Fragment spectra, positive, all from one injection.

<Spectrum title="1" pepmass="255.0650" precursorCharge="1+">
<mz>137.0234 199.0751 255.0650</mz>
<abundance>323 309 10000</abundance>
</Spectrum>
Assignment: Fragment formulas: 199.0751 C13H11O2+, 137.0234 C7H5O3+. [M+H]+ of C15H10O4; probably Daidzein, O=c1c(-c2ccc(O)cc2)coc2cc(O)ccc12 or a near isomer. (p = 0.75). Retention 3.6 min.
Possible structures for C15H10O4 [M+H]+ (probability): Daidzein, O=c1c(-c2ccc(O)cc2)coc2cc(O)ccc12 15%; Hispidol, O=C1C(=Cc2ccc(O)cc2)Oc2cc(O)ccc21 5%; none of these 80%

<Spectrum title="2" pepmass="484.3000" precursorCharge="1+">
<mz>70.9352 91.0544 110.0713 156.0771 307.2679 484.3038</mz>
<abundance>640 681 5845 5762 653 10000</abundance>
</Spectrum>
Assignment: Tentative composition C24H42N3O7+. A better scan would help confirm this. (p = 0.72). Retention 3.6 min.

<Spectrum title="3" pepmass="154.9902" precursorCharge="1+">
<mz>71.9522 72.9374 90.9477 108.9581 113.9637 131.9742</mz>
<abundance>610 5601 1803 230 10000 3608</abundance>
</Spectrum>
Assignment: Likely inorganic or metal-containing ion. (p = 0.80). Retention 3.7 min.

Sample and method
Source: Rattus
Mass spectrometer: Q Exactive
Preparation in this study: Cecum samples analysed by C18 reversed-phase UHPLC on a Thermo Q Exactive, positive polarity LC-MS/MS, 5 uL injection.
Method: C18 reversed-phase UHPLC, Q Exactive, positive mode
Material: cecum
Title: SEED - Rat Cecum
Accession: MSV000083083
